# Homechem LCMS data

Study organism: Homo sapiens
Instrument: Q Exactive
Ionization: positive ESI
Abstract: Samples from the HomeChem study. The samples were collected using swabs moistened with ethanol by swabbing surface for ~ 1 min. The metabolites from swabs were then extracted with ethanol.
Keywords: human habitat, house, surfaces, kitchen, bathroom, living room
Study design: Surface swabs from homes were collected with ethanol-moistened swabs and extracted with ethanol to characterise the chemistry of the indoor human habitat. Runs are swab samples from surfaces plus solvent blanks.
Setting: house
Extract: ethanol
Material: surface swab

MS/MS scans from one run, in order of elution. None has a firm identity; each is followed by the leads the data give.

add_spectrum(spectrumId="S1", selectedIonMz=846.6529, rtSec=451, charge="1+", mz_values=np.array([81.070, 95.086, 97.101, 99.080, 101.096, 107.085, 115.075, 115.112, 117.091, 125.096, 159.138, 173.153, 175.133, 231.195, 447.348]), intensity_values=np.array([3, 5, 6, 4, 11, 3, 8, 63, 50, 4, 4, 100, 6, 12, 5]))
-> Likely formula C43H88O14 ([M+NH4]+, ion C43H92NO14+). Class: Organooxygen compounds. (p = 0.84).
Possible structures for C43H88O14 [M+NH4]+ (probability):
17% CCCCOCC(C)OCC(C)OCC(C)OCC(C)OCC(C)OCC(C)OCC(C)OCC(C)OCC(C)OCC(C)OCC(C)OCC(C)OCC(C)O (in silico)
9% CCCCOC(C)COC(C)COC(C)COC(C)COC(C)COC(C)COC(C)COC(C)COC(C)COC(C)COC(C)COC(C)COC(C)CO
74% none of these
Peak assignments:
95.086: C7H11+
97.101: C7H13+
101.096: C6H13O+
115.075: C6H11O2+
115.112: C7H15O+
117.091: C6H13O2+
173.153: C10H21O2+
175.133: C9H19O3+
231.195: C13H27O3+
447.348: C28H47O4+

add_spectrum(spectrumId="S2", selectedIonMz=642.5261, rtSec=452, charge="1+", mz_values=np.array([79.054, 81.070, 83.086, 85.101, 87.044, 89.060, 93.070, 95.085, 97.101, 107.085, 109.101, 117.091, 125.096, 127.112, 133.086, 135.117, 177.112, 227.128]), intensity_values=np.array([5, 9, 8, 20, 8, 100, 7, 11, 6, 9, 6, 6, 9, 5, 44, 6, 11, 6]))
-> By mass alone: 135.117 C10H15+, 117.091 C6H13O2+, 109.101 C8H13+, 107.085 C8H11+, 97.101 C7H13+, 95.085 C7H11+, 93.070 C7H9+, 89.060 C4H9O2+, 87.044 C4H7O2+, 85.101 C6H13+, 83.086 C6H11+, 81.070 C6H9+, 79.054 C6H7+. Often a marker: 89.060 (polyethylene glycol unit); isomers are possible. Formula: undetermined. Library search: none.

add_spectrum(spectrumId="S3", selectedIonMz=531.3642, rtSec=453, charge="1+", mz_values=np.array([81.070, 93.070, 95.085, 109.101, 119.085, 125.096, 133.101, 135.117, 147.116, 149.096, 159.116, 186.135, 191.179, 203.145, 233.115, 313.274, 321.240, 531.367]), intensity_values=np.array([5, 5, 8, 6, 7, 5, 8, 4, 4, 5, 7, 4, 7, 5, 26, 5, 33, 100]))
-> By mass alone: 159.116 C12H15+, 149.096 C10H13O+, 135.117 C10H15+, 119.085 C9H11+, 109.101 C8H13+, 95.085 C7H11+, 93.070 C7H9+, 81.070 C6H9+. Formula: undetermined. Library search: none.

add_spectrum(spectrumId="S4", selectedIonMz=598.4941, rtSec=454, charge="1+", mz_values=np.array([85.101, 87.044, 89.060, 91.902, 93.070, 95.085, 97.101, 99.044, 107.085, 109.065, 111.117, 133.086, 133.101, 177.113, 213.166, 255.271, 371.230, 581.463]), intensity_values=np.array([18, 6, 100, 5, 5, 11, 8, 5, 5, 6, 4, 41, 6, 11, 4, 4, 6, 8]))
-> By mass alone: 109.065 C7H9O+, 107.085 C8H11+, 99.044 C5H7O2+, 97.101 C7H13+, 95.085 C7H11+, 89.060 C4H9O2+, 87.044 C4H7O2+, 85.101 C6H13+. Often a marker: 89.060 (polyethylene glycol unit); isomers are possible. Formula: undetermined. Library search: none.

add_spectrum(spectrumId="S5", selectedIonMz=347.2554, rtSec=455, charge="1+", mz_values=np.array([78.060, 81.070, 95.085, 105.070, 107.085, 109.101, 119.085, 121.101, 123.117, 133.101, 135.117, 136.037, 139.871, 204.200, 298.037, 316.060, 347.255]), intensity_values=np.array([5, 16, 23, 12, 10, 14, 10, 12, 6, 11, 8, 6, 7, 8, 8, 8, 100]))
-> Tentatively the lipid FA 18:2;O ethyl ester (C20H36O3, [M+Na]+). Another ion of the same compound would help confirm this. (p = 0.54).
Peak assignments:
81.070: C6H9+
95.085: C7H11+
105.070: C8H9+
107.085: C8H11+
109.101: C8H13+
119.085: C9H11+
123.117: C9H15+
135.117: C10H15+
347.255: precursor

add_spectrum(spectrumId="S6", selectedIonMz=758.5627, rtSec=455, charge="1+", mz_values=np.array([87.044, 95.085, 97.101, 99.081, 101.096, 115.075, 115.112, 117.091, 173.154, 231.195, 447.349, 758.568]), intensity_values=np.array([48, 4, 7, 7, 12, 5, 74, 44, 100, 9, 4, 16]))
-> Tentatively CCCCCCCCCCCCCCCCOCCOCCOCCOCCOCCOCCOCCOCCOCCOCCOCC(=O)O or a related isomer (C38H76O13, [M+NH4]+). A better scan would help confirm this. (p = 0.56).
Possible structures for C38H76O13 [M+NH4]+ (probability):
56% CCCCCCCCCCCCCCCCOCCOCCOCCOCCOCCOCCOCCOCCOCCOCCOCC(=O)O
44% none of these
Peak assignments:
87.044: C4H7O2+
97.101: C7H13+
99.081: C6H11O+
101.096: C6H13O+
115.075: C6H11O2+
115.112: C7H15O+
117.091: C6H13O2+
173.154: C10H21O2+
231.195: C13H27O3+
758.568: precursor

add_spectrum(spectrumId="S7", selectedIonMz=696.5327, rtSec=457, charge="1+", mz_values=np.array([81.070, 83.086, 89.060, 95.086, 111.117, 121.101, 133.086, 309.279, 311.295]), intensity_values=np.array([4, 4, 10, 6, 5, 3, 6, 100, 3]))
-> By mass alone: 95.086 C7H11+, 89.060 C4H9O2+. Formula: undetermined. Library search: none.

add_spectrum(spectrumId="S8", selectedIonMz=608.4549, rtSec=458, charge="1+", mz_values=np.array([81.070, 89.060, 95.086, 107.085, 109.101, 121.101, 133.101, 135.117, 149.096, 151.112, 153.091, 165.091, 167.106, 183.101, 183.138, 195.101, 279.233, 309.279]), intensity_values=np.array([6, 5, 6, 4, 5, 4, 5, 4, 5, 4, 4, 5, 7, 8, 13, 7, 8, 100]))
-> Ranked ion formulas (unconfirmed): C32H66NO7S+ (score 0.83, explains 100%). Under C32H66NO7S+: main product ions: 309.279 C20H37O2+, 279.233 C18H31O2+, 195.101 C11H15O3+, 183.138 C11H19O2+, 183.101 C10H15O3+, 167.106 C10H15O2+, 165.091 C10H13O2+, 153.091 C9H13O2+, 149.096 C10H13O+, 135.117 C10H15+, 109.101 C8H13+, 107.085 C8H11+, 95.086 C7H11+, 81.070 C6H9+. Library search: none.

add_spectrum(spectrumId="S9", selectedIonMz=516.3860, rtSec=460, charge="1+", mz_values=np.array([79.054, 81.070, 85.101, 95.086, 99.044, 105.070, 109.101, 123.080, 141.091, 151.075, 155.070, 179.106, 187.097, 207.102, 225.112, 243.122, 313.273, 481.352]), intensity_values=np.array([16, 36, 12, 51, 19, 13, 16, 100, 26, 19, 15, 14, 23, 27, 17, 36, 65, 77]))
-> Tentative composition C28H54NO7+.
Peak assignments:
79.054: C6H7+
81.070: C6H9+
85.101: C6H13+
95.086: C7H11+
99.044: C5H7O2+
105.070: C8H9+
109.101: C8H13+
141.091: C8H13O2+
151.075: C9H11O2+
155.070: C8H11O3+
179.106: C11H15O2+
187.097: C9H15O4+
207.102: C12H15O3+
225.112: C12H17O4+
243.122: C12H19O5+
313.273: C19H37O3+
481.352: C28H49O6+ (loss of H2O + NH3)

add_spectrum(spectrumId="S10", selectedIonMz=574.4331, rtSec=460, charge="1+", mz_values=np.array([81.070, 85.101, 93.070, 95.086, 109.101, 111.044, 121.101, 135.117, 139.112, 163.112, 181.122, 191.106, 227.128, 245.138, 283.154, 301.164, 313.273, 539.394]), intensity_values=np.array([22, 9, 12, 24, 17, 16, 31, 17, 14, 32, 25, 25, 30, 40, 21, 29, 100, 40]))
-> Tentative composition C31H60NO8+.
Peak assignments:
81.070: C6H9+
85.101: C6H13+
93.070: C7H9+
95.086: C7H11+
109.101: C8H13+
111.044: C6H7O2+
135.117: C10H15+
139.112: C9H15O+
163.112: C11H15O+
181.122: C11H17O2+
191.106: C12H15O2+
227.128: C12H19O4+
245.138: C12H21O5+
283.154: C15H23O5+
301.164: C15H25O6+
313.273: C19H37O3+
539.394: C31H55O7+ (loss of H2O + NH3)

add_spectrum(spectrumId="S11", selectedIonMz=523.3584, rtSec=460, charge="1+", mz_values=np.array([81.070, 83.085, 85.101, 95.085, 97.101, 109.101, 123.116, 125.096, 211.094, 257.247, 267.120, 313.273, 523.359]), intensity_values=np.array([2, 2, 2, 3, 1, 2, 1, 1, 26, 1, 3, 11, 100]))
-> Tentative composition C28H52NaO7+.
Peak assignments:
81.070: C6H9+
83.085: C6H11+
85.101: C6H13+
95.085: C7H11+
109.101: C8H13+
211.094: C9H16NaO4+
267.120: C12H20NaO5+
313.273: C19H37O3+
523.359: precursor

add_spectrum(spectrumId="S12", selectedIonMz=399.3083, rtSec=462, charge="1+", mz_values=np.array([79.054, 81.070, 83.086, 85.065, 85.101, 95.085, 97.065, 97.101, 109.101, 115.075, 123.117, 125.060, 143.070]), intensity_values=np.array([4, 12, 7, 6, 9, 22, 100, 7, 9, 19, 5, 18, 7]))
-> Tentative composition C23H43O5+. Another ion of the same compound would help confirm this. (p = 0.59).
Peak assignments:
79.054: C6H7+
81.070: C6H9+
83.086: C6H11+
85.065: C5H9O+
85.101: C6H13+
95.085: C7H11+
97.065: C6H9O+
97.101: C7H13+
109.101: C8H13+
115.075: C6H11O2+
123.117: C9H15+
125.060: C7H9O2+
143.070: C7H11O3+

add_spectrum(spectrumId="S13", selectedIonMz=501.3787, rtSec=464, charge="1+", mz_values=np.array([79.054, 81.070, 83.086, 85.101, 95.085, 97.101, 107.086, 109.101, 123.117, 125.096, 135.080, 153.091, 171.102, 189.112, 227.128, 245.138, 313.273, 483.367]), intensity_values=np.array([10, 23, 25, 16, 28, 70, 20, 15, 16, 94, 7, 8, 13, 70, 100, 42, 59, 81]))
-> Tentative composition C28H53O7+.
Peak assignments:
79.054: C6H7+
81.070: C6H9+
83.086: C6H11+
85.101: C6H13+
95.085: C7H11+
97.101: C7H13+
107.086: C8H11+
109.101: C8H13+
123.117: C9H15+
153.091: C9H13O2+
171.102: C9H15O3+
189.112: C9H17O4+
227.128: C12H19O4+
245.138: C12H21O5+
313.273: C19H37O3+
483.367: C28H51O6+ (loss of H2O)

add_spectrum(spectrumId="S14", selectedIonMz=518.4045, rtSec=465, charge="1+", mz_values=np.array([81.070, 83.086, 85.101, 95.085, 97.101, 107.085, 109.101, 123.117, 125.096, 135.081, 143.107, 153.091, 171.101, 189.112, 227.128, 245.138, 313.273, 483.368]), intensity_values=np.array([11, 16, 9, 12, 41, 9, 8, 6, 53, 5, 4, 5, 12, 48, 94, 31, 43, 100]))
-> Tentative composition C28H56NO7+.
Peak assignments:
81.070: C6H9+
83.086: C6H11+
85.101: C6H13+
95.085: C7H11+
97.101: C7H13+
107.085: C8H11+
109.101: C8H13+
123.117: C9H15+
143.107: C8H15O2+
153.091: C9H13O2+
171.101: C9H15O3+
189.112: C9H17O4+
227.128: C12H19O4+
245.138: C12H21O5+
313.273: C19H37O3+
483.368: C28H51O6+ (loss of H2O + NH3)

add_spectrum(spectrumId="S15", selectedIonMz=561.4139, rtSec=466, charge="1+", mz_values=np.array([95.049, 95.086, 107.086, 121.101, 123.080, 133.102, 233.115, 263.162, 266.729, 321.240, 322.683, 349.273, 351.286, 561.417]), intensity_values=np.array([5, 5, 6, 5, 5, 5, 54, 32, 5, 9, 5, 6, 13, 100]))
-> By mass alone: 107.086 C8H11+, 95.086 C7H11+, 95.049 C6H7O+. Formula: undetermined. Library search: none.

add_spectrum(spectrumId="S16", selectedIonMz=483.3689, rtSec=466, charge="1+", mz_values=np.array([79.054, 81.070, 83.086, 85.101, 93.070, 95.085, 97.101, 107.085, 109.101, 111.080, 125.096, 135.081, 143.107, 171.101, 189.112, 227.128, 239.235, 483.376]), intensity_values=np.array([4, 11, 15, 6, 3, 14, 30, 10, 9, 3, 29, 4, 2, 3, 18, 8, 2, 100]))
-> Ranked ion formulas (unconfirmed): C28H51O6+ (score 0.75, explains 95%). The first would be C28H50O6 as [M+H]+. Under C28H51O6+: assigned ions: 227.128 C12H19O4+, 189.112 C9H17O4+, 171.101 C9H15O3+, 143.107 C8H15O2+, 111.080 C7H11O+, 109.101 C8H13+, 107.085 C8H11+, 97.101 C7H13+, 95.085 C7H11+, 93.070 C7H9+, 85.101 C6H13+, 83.086 C6H11+, 81.070 C6H9+, 79.054 C6H7+. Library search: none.

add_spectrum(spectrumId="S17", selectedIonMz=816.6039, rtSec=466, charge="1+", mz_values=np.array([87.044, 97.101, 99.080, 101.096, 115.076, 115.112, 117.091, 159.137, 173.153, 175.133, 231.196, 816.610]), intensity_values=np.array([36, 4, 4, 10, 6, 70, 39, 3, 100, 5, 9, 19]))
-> By mass alone: 173.153 C10H21O2+, 117.091 C6H13O2+, 115.112 C7H15O+, 115.076 C6H11O2+, 101.096 C6H13O+, 87.044 C4H7O2+. Formula: undetermined. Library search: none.

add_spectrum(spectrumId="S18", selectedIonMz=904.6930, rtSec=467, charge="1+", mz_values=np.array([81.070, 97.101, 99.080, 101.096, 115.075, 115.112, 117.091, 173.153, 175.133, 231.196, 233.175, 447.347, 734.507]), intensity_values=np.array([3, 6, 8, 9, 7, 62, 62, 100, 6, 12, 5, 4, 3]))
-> Tentative composition C46H98NO15+. (p = 0.66).
Possible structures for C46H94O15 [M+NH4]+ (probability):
43% CCCCOCC(C)OCC(C)OCC(C)OCC(C)OCC(C)OCC(C)OCC(C)OCC(C)OCC(C)OCC(C)OCC(C)OCC(C)OCC(C)OCC(C)O
9% CCCCOC(C)COC(C)COC(C)COC(C)COC(C)COC(C)COC(C)COC(C)COC(C)COC(C)COC(C)COC(C)COC(C)COC(C)CO
48% none of these
Peak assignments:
97.101: C7H13+
99.080: C6H11O+
101.096: C6H13O+
115.075: C6H11O2+
115.112: C7H15O+
117.091: C6H13O2+
173.153: C10H21O2+
175.133: C9H19O3+
231.196: C13H27O3+
233.175: C12H25O4+
447.347: C28H47O4+

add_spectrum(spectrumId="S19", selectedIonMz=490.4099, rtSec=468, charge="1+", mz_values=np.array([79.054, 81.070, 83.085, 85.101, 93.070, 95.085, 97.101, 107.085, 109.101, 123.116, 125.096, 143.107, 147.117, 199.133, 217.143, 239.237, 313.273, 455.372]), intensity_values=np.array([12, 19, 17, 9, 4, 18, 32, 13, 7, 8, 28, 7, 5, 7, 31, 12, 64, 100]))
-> Tentative composition C27H56NO6+.
Peak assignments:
79.054: C6H7+
81.070: C6H9+
83.085: C6H11+
85.101: C6H13+
93.070: C7H9+
95.085: C7H11+
97.101: C7H13+
107.085: C8H11+
109.101: C8H13+
123.116: C9H15+
143.107: C8H15O2+
147.117: C11H15+
199.133: C11H19O3+
217.143: C11H21O4+
239.237: C16H31O+
313.273: C19H37O3+
455.372: C27H51O5+ (loss of H2O + NH3)

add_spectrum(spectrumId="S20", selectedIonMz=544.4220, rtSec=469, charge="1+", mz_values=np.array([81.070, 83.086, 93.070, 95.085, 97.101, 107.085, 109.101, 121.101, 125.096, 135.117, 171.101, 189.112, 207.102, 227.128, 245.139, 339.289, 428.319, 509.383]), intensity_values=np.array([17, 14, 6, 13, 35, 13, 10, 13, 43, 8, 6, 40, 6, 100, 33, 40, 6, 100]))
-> Tentative composition C30H58NO7+.
Peak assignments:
81.070: C6H9+
83.086: C6H11+
93.070: C7H9+
95.085: C7H11+
97.101: C7H13+
107.085: C8H11+
109.101: C8H13+
135.117: C10H15+
171.101: C9H15O3+
189.112: C9H17O4+
207.102: C12H15O3+
227.128: C12H19O4+
245.139: C12H21O5+
339.289: C21H39O3+
509.383: C30H53O6+ (loss of H2O + NH3)

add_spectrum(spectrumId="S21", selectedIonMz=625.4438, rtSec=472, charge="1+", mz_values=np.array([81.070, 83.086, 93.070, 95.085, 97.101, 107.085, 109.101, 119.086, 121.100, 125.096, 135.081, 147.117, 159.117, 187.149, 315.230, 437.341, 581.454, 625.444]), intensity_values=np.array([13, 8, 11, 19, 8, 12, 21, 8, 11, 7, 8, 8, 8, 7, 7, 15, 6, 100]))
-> Tentative composition C39H61O6+. A better scan would help confirm this. (p = 0.68).
Possible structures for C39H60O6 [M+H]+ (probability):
8% CC=C(C)C(=O)OC1CC(C)(C)CC2C3=CCC4C5(C)CCC(OC(=O)CCC)C(C)(C)C5CCC4(C)C3(C)CCC12C(=O)O
7% CCCC(=O)OC1CCC2(C)C(CCC3(C)C2CC=C2C4CC(C)(C)CC(OC(=O)C=C(C)C)C4(C(=O)O)CCC23C)C1(C)C
3% CC=C(C)C(=O)OC1CC(C)(C)CC2C3=CCC4C5(C)CCC(OC(=O)C(C)C)C(C)(C)C5CCC4(C)C3(C)CCC12C(=O)O
82% none of these
Peak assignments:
81.070: C6H9+
83.086: C6H11+
93.070: C7H9+
95.085: C7H11+
97.101: C7H13+
107.085: C8H11+
109.101: C8H13+
119.086: C9H11+
147.117: C11H15+
159.117: C12H15+
187.149: C14H19+
437.341: C30H45O2+
581.454: C38H61O4+ (loss of CO2)
625.444: precursor

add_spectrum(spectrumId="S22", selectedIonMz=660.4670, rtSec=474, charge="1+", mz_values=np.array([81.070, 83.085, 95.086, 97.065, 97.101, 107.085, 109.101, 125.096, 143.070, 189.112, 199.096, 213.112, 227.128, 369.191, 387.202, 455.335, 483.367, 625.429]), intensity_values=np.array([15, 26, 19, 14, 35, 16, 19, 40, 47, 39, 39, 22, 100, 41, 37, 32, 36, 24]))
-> Tentative composition C35H66NO10+.
Peak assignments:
81.070: C6H9+
83.085: C6H11+
95.086: C7H11+
97.065: C6H9O+
97.101: C7H13+
107.085: C8H11+
109.101: C8H13+
143.070: C7H11O3+
189.112: C9H17O4+
199.096: C10H15O4+
213.112: C11H17O4+
227.128: C12H19O4+
387.202: C19H31O8+
455.335: C26H47O6+
483.367: C28H51O6+
625.429: C35H61O9+ (loss of H2O + NH3)

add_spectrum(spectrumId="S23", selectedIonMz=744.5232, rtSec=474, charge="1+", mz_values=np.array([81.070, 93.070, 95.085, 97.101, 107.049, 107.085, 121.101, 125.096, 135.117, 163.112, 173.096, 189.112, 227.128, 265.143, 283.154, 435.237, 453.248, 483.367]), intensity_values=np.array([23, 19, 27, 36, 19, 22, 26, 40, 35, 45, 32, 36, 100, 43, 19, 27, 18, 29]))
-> Tentative composition C40H74NO11+.
Peak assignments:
81.070: C6H9+
93.070: C7H9+
95.085: C7H11+
97.101: C7H13+
107.049: C7H7O+
107.085: C8H11+
135.117: C10H15+
163.112: C11H15O+
173.096: C12H13O+
189.112: C9H17O4+
227.128: C12H19O4+
265.143: C15H21O4+
283.154: C15H23O5+
483.367: C28H51O6+

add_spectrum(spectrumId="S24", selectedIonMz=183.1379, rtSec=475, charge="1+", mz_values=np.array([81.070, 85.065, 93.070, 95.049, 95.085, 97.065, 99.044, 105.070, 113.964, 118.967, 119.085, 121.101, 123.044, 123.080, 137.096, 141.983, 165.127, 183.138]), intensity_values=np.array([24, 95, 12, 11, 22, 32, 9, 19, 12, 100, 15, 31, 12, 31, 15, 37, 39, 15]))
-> The ion is C11H19O2+. (p = 0.99).
Peak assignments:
81.070: C6H9+
85.065: C5H9O+ (loss of C6H10O)
93.070: C7H9+ (loss of C4H10O2)
95.049: C6H7O+ (loss of C5H12O)
95.085: C7H11+ (loss of C4H8O2)
97.065: C6H9O+ (loss of C5H10O)
99.044: C5H7O2+ (loss of C6H12)
105.070: C8H9+ (loss of C3H10O2)
119.085: C9H11+ (loss of C2H8O2)
137.096: C9H13O+ (loss of C2H6O)
165.127: C11H17O+ (loss of H2O)
183.138: precursor

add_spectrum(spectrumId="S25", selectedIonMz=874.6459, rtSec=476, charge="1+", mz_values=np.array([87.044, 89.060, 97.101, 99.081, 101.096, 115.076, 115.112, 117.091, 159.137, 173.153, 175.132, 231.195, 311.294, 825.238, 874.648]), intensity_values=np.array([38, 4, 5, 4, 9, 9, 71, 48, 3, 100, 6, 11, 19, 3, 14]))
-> Likely formula C44H88O15 ([M+NH4]+, ion C44H92NO15+). A better scan would help confirm this. (p = 0.83).
Possible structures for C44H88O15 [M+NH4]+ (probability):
17% CCCCCCCCCCCCCCCCCC(=O)OCCOCCOCCOCCOCCOCCOCCOCCOCCOCCOCCOCCOCCO (in silico)
83% none of these
Peak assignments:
87.044: C4H7O2+
97.101: C7H13+
99.081: C6H11O+
101.096: C6H13O+
115.076: C6H11O2+
115.112: C7H15O+
117.091: C6H13O2+
173.153: C10H21O2+
175.132: C9H19O3+
231.195: C13H27O3+
311.294: C20H39O2+
874.648: precursor
